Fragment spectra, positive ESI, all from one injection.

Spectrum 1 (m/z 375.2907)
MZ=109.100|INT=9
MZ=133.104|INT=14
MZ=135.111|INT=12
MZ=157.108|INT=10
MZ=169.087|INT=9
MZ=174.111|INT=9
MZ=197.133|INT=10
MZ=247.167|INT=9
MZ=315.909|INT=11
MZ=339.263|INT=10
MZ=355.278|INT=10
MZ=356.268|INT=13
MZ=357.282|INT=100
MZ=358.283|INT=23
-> The ion is C24H39O3+. A better scan would help confirm this. Eluted at 3.6 min.

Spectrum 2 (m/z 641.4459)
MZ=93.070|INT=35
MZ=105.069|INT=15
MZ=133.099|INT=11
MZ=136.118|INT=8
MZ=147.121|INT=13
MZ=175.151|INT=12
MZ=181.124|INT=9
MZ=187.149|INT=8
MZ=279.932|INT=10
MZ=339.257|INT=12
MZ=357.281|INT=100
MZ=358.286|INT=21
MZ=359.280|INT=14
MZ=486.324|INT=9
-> Fragments with one fitting formula: 93.070 C7H9+. No formula scored well. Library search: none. Eluted at 3.6 min.

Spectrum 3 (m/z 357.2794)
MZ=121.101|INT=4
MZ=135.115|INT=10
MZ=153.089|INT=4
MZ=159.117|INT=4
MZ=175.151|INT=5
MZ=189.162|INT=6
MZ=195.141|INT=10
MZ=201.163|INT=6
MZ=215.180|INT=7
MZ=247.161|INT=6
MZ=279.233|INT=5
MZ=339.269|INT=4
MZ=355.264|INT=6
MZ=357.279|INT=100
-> The ion is C24H37O2+. Eluted at 3.6 min.

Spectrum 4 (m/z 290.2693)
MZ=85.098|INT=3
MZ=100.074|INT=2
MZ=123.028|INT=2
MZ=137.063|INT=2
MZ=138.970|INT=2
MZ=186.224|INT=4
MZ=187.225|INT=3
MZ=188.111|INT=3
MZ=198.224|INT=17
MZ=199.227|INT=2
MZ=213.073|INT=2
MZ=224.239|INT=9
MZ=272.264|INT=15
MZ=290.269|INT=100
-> Tentative composition C16H36NO3+. A better scan would help confirm this. Eluted at 3.8 min.

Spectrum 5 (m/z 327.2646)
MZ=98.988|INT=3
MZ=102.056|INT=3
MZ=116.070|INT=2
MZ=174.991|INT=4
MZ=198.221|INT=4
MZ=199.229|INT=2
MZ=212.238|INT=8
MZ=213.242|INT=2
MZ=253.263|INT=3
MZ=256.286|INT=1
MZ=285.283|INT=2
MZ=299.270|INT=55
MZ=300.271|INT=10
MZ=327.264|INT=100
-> Precursor loses CO to 299.270. Formula candidates: C18H35N2O3+ (score 0.69, explains 39%). Top candidate: [M+H]+ of C18H34N2O3. Under C18H35N2O3+: peaks explained: 299.270 C17H35N2O2+, 253.263 C16H33N2+, 198.221 C13H28N+. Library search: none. Eluted at 3.8 min.

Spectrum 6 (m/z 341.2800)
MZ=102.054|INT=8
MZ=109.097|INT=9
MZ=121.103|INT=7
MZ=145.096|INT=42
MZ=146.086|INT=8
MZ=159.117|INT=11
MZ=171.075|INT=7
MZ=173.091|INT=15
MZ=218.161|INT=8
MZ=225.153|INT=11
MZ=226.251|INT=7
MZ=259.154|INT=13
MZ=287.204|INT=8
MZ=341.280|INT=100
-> Fragments with one fitting formula: 173.091 C7H13N2O3+. No formula scored well. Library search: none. Eluted at 3.8 min.

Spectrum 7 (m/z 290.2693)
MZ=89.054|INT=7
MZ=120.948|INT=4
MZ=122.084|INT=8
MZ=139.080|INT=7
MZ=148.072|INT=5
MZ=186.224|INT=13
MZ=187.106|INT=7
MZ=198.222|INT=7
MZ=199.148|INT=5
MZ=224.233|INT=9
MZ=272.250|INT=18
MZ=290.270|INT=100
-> Tentative composition C16H36NO3+. A better scan would help confirm this. Eluted at 3.8 min.

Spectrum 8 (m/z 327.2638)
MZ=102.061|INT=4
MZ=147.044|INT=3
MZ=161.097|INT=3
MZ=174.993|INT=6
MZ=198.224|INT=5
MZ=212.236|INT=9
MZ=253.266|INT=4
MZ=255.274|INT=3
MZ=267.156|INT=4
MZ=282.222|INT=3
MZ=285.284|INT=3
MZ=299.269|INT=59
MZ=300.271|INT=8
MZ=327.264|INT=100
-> Tentative composition C18H35N2O3+. Eluted at 3.8 min.
Peaks:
  147.044 C9H7O2+ loss of C9H28N2O
  212.236 C14H30N+ loss of C4H5NO3
  299.269 C17H35N2O2+ loss of CO
  327.264 precursor
